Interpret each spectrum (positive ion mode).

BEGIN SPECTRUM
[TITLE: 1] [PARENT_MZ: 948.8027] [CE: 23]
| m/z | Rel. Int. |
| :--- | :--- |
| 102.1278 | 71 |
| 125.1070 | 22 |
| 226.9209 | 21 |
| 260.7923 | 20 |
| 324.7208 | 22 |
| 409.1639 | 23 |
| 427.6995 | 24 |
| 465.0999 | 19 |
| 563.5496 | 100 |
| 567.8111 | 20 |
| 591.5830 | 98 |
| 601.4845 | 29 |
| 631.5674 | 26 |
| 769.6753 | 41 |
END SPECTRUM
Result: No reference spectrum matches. No formula scored well. RT 10.9 min.

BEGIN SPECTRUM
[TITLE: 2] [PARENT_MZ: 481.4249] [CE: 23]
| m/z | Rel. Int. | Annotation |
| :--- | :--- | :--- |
| 57.0699 | 4 | C4H9+ |
| 81.0699 | 5 | C6H9+ |
| 95.0855 | 2 | C7H11+ |
| 109.1008 | 2 | C8H13+ |
| 127.1117 | 3 | C8H15O+ |
| 155.1429 | 3 | C10H19O+ |
| 155.9884 | 2 |  |
| 198.8192 | 2 |  |
| 211.9125 | 2 |  |
| 224.0142 | 1 |  |
| 267.1321 | 2 |  |
| 354.7008 | 2 |  |
| 481.4250 | 100 | C30H57O4+ precursor |
END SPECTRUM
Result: Tentative composition C30H57O4+. Possibly formed in the source. (p = 0.82). RT 10.8 min.

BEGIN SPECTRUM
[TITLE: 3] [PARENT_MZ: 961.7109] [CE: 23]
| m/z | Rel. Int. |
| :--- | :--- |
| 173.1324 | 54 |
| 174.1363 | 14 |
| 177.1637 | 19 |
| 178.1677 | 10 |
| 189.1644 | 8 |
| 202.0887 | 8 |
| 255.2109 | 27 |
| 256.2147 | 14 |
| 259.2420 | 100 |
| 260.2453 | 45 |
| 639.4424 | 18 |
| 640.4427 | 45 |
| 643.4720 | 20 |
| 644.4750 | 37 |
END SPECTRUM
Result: Tentative composition C63H94NO6+. The selected precursor is its M+1 isotope peak. (p = 0.71). RT 11.0 min.

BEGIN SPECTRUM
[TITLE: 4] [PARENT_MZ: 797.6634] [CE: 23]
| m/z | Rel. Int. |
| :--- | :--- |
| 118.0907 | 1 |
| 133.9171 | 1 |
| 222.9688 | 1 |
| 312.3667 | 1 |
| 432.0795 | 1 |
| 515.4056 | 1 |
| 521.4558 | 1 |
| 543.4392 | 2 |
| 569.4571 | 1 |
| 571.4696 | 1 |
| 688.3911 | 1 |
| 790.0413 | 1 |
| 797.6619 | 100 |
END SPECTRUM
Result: Tentative composition C49H90NaO6+. A better scan would help confirm this. RT 11.0 min.

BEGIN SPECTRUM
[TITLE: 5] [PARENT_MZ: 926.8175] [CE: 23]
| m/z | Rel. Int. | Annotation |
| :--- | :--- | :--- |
| 102.1276 | 100 |  |
| 126.0513 | 3 |  |
| 184.0731 | 12 | C9H12O4+• |
| 251.9351 | 3 |  |
| 314.7347 | 3 |  |
| 432.2955 | 3 |  |
| 800.6122 | 3 |  |
END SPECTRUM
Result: Tentative composition C59H108NO6+. (p = 0.74). RT 11.0 min.

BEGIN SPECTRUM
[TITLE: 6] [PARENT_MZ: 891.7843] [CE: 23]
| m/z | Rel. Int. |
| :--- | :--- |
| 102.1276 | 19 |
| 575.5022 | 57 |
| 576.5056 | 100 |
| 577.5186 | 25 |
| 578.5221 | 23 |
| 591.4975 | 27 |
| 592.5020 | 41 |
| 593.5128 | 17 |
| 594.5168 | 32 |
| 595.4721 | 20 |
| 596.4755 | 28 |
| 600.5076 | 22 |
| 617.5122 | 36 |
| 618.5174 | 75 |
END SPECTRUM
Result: Tentative composition C55H104NO7+. The selected precursor is its M+1 isotope peak. RT 10.7 min.

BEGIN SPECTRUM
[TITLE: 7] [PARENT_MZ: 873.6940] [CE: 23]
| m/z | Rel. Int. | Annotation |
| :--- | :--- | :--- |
| 202.0657 | 1 |  |
| 571.4744 | 1 |  |
| 573.4846 | 1 | C35H66NaO4+ |
| 593.4528 | 1 | C37H62NaO4+ |
| 595.4723 | 3 | C39H63O4+ |
| 617.4538 | 2 | C39H62NaO4+ |
| 873.6939 | 100 | C55H94NaO6+ precursor |
END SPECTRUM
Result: Likely formula C55H94O6 ([M+Na]+, ion C55H94NaO6+). Likely class: Glycerolipids. (p = 0.74). RT 11.1 min.

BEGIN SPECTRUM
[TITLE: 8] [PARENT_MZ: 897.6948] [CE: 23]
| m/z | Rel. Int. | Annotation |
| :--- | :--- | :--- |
| 597.4870 | 1 | C39H65O4+ |
| 600.5021 | 1 |  |
| 617.4535 | 2 | C39H62NaO4+ |
| 619.4692 | 5 | C39H64NaO4+ |
| 897.6921 | 100 | C57H94NaO6+ precursor |
END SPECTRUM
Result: Tentative composition C57H94NaO6+. RT 10.9 min.

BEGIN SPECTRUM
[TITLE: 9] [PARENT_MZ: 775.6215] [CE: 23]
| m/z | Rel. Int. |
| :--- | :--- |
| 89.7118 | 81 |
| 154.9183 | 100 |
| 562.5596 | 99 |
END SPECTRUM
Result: The ion is C46H88KO6+. This ion alone may not settle the call. RT 10.8 min.

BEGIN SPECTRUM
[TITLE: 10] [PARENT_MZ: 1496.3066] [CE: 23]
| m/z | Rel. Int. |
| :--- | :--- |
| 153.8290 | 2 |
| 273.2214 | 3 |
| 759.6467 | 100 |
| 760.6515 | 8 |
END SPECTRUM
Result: Tentative composition C92H176NaO12+. This ion alone may not settle the call. Some main peaks are unassigned, so the spectrum may be mixed. RT 10.8 min.

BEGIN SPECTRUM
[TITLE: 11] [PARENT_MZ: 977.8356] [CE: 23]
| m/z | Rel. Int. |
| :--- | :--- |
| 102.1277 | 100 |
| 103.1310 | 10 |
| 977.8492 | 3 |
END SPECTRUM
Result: The ion is C63H110NO6+. The selected precursor is its M+1 isotope peak. (p = 0.91). RT 10.9 min.

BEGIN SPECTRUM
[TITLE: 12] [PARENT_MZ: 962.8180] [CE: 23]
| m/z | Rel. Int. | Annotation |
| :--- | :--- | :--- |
| 102.1278 | 100 |  |
| 202.0658 | 41 | C15H8N+ |
| 202.0888 | 41 |  |
| 202.9092 | 26 |  |
| 259.2415 | 29 | C19H31+ |
| 639.8442 | 32 |  |
END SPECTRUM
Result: Tentative composition C62H108NO6+. (p = 0.63). RT 10.9 min.

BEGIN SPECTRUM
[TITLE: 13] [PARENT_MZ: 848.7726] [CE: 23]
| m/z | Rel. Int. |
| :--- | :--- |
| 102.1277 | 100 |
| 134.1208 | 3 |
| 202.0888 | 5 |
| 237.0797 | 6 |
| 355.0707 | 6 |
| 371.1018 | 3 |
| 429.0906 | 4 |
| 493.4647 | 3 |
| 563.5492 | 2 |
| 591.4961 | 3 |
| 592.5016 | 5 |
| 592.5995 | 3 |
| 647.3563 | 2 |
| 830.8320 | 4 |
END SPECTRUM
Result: Tentative composition C53H102NO6+. A better scan would help confirm this. (p = 0.87). RT 10.5 min.

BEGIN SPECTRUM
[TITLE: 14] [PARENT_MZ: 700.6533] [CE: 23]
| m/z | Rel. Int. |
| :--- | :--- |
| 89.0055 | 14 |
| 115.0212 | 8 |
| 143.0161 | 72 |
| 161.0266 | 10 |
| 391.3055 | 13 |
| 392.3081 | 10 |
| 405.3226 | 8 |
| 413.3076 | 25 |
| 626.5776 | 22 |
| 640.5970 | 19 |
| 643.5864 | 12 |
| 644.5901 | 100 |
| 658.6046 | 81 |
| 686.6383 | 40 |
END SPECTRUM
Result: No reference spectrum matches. No formula scored well. Precursor loses C3H6 to 658.6046, C4H8 to 644.5901. The spectrum may be mixed. RT 11.0 min.

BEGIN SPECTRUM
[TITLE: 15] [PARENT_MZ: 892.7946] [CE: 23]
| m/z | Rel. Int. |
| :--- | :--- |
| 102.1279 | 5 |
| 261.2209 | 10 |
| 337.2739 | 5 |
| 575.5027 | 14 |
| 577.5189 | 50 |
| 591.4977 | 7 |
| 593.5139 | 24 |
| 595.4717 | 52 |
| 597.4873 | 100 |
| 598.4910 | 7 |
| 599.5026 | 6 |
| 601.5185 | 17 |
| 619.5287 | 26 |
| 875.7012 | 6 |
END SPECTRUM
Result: The ion is C55H106NO7+. Some main peaks are unassigned, so the spectrum may be mixed. The spectrum may be mixed. RT 11.0 min.

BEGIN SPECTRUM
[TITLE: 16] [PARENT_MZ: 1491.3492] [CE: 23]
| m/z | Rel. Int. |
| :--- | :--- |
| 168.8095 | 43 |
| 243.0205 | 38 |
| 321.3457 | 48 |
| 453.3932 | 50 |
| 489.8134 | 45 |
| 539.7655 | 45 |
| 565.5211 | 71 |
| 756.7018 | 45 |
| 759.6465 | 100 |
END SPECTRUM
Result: Tentative composition C92H180NO12+. This ion alone may not settle the call. Some main peaks are unassigned, so the spectrum may be mixed. RT 10.8 min.

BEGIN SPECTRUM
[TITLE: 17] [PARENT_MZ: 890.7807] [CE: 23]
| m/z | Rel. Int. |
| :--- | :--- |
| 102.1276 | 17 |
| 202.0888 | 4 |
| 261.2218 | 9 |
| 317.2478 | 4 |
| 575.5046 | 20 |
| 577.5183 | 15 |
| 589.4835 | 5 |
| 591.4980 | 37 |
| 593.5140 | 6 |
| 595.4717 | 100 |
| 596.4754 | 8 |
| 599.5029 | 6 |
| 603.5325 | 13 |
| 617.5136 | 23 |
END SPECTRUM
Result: Tentative composition C55H104NO7+. The spectrum may be mixed. RT 10.7 min.

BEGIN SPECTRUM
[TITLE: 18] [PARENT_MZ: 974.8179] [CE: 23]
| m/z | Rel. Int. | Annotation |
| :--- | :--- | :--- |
| 102.1277 | 100 |  |
| 202.0657 | 3 |  |
| 601.5176 | 4 | C39H69O4+ |
END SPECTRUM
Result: Tentative composition C63H108NO6+. (p = 0.74). RT 10.6 min.

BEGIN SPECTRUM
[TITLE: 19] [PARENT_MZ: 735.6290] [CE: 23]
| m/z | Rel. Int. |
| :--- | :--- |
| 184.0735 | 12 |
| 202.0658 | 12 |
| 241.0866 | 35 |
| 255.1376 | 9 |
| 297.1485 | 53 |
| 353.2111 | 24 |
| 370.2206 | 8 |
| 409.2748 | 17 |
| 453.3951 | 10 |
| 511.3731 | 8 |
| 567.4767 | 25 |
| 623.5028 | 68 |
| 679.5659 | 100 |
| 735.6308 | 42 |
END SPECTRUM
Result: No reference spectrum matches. No formula scored well. Precursor loses C4H8 to 679.5659. RT 10.5 min.

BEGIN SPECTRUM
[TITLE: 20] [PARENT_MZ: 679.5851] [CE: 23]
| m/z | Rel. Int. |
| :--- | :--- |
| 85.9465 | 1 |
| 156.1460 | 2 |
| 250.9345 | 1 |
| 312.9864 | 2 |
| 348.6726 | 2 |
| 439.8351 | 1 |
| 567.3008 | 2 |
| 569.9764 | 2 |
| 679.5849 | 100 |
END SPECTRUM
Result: Likely inorganic or metal-containing ion. (p = 0.65). RT 11.0 min.

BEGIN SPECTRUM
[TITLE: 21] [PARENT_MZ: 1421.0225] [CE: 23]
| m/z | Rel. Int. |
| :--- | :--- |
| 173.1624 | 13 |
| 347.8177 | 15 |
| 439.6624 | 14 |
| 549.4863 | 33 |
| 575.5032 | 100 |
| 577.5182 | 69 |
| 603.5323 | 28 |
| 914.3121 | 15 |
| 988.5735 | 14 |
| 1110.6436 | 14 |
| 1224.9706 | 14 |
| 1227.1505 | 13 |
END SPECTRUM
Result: Tentative composition C77H148NO17P2+. Some main peaks are unassigned, so the spectrum may be mixed. RT 10.6 min.

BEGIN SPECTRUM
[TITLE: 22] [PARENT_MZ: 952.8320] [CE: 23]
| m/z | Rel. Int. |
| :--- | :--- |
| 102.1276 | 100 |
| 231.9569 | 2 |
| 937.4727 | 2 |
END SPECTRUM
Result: Tentative composition C61H110NO6+. (p = 0.74). RT 11.1 min.

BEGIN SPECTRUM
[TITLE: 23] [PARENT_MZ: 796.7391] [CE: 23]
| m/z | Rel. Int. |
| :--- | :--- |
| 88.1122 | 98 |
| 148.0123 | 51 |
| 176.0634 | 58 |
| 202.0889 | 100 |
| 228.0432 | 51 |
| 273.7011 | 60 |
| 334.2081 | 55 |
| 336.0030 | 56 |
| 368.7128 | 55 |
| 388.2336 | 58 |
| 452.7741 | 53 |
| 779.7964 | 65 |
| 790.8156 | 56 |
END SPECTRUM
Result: Tentative composition C49H98NO6+. RT 10.7 min.

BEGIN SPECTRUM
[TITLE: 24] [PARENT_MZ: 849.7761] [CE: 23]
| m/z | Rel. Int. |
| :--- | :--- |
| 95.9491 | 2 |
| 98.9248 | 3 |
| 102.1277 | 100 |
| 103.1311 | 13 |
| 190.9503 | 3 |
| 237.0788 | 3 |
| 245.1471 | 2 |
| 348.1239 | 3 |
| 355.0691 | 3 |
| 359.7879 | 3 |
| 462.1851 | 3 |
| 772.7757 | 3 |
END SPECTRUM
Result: Tentative composition C53H102NO6+. The selected precursor is its M+1 isotope peak. (p = 0.87). RT 10.5 min.

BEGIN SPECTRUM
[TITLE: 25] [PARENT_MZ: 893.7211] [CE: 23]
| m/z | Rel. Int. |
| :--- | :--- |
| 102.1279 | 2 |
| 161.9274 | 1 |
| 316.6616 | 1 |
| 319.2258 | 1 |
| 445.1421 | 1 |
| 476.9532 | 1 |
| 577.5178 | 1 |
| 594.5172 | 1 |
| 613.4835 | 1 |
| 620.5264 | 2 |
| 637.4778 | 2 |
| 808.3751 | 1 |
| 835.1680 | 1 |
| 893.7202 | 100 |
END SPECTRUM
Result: Tentative composition C55H98NaO7+. This ion alone may not settle the call. RT 10.5 min.

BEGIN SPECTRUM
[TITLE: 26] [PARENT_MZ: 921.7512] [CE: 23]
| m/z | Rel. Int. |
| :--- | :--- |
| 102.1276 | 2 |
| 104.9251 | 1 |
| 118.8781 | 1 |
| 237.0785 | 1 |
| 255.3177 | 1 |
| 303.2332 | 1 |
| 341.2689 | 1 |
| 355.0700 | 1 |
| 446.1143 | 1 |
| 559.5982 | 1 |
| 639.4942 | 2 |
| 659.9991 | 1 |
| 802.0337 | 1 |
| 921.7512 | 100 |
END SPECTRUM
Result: The ion is C57H102NaO7+. This ion alone may not settle the call. RT 10.9 min.

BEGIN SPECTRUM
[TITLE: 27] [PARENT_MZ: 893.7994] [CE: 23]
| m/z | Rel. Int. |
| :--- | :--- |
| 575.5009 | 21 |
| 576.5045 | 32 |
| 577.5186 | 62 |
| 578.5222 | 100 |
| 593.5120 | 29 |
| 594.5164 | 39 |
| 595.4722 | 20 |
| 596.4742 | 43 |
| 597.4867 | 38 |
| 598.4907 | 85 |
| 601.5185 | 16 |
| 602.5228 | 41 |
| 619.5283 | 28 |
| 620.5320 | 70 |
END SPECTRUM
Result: Tentative composition C55H106NO7+. The selected precursor is its M+1 isotope peak. RT 11.0 min.

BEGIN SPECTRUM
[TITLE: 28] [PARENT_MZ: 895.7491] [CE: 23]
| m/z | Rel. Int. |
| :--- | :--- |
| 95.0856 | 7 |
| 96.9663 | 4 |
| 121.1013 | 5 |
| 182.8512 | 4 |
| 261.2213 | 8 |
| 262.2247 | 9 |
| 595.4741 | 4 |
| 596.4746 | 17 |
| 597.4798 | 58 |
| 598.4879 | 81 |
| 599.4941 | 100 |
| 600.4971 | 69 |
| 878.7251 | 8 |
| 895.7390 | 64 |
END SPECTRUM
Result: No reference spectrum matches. No formula scored well. RT 10.9 min.

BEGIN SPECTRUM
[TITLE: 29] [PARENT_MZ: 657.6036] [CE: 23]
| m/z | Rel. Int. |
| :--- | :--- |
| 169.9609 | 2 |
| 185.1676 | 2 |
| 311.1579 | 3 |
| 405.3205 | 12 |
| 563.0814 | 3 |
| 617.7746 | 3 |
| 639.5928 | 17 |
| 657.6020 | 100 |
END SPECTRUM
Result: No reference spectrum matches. Tentative formulas, best first: C40H81O6+, score 0.90. If right, neutral C40H80O6, [M+H]+. Assuming C40H81O6+: main product ions: 639.5928 C40H79O5+, 405.3205 C22H45O6+. Precursor loses H2O to 639.5928. RT 10.9 min.

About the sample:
Source: Homo sapiens
Instrument: Thermo Orbitrap Exploris 240
Sample: treatment: HCMV infection (TB40/E-GFP); strain: HFF-hTERT fibroblasts; material: cultured fibroblast cells; time: 72 hours post infection; sample source: Primary human fibroblast cells (HFF)
Dataset: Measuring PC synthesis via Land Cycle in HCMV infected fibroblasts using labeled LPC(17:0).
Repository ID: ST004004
